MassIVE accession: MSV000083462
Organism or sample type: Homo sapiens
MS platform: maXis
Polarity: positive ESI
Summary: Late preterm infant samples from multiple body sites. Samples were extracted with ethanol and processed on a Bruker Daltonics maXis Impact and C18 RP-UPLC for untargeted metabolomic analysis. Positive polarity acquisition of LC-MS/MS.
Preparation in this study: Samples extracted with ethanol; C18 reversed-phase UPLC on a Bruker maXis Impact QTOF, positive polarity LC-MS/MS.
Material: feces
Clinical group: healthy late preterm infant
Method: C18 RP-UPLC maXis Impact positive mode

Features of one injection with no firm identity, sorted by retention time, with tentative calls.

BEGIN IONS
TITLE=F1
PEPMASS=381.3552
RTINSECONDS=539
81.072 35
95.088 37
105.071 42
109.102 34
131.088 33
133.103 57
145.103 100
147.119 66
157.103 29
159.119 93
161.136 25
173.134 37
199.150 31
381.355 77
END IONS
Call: Ion C28H45+, likely [M+H-2H2O]+ of C28H48O2; structure open. Confidence 0.72.
Fragment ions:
- m/z 381.355 precursor
- m/z 199.150 C15H19+ (C13H26 lost)
- m/z 173.134 C13H17+
- m/z 159.119 C12H15+
- m/z 157.103 C12H13+
- m/z 147.119 C11H15+
- m/z 145.103 C11H13+
- m/z 133.103 C10H13+
- m/z 109.102 C8H13+
- m/z 105.071 C8H9+
- m/z 81.072 C6H9+

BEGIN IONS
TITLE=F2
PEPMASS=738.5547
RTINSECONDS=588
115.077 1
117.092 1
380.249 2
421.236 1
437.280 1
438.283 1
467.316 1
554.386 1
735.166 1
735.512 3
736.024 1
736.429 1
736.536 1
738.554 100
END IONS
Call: Ion formula C40H77NNaO9+; adduct and structure open. Another ion of the same compound would help confirm this. Confidence 0.94.
Fragment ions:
- m/z 738.554 precursor
- m/z 438.283 C22H41NNaO6+
- m/z 437.280 C21H41O9+
- m/z 117.092 C6H13O2+
- m/z 115.077 C6H11O2+

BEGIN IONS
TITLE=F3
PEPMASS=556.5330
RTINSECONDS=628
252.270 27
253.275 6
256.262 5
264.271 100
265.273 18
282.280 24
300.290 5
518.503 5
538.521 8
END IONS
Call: A weak lead: Cer 34:0;O3, C34H69NO4, [M+H]+. Confidence 0.59.
Fragment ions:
- m/z 538.521 C34H68NO3+ (H2O lost)
- m/z 300.290 C18H38NO2+
- m/z 282.280 C18H36NO+
- m/z 264.271 C18H34N+
- m/z 252.270 C17H34N+

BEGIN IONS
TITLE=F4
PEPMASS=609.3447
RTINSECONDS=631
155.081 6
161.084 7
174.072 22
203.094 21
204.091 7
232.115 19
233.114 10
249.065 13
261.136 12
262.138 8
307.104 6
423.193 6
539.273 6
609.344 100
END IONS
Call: Tentative composition C34H50NaO8+. A better scan would help confirm this.

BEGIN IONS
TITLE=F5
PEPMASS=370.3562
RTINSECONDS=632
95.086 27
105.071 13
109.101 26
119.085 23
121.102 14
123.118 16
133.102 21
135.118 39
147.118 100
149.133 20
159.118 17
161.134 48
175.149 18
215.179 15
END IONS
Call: Tentative composition C27H45+. The selected precursor is its M+1 isotope peak. Confidence 0.76.

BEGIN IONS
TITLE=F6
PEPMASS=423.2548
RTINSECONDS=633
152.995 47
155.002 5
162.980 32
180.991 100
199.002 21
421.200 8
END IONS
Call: Tentative composition C20H40O7P+. A better scan would help confirm this. Confidence 0.59.
Possible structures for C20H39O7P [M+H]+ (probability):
- dibutyl 2-dibutoxyphosphorylbutanedioate, CCCCOC(=O)CC(C(=O)OCCCC)P(=O)(OCCCC)OCCCC (0.20)
- (1,4-dioctoxy-1,4-dioxobutan-2-yl)phosphonic acid, CCCCCCCCOC(=O)CC(C(=O)OCCCCCCCC)P(=O)(O)O (0.07)
- something else (0.73)
Fragment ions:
- m/z 199.002 C4H8O7P+
- m/z 180.991 C4H6O6P+
- m/z 162.980 C4H4O5P+
- m/z 152.995 C3H6O5P+

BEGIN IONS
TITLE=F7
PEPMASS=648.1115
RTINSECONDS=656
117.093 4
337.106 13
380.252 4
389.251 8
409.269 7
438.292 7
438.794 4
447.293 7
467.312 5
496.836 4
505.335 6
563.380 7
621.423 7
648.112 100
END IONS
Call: By mass alone: 117.093 C6H13O2+.

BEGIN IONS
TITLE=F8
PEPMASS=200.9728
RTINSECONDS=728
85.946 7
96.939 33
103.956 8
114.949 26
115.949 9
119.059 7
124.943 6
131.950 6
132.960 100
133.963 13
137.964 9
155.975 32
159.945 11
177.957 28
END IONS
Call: Likely inorganic or metal-containing ion. Confidence 0.80.
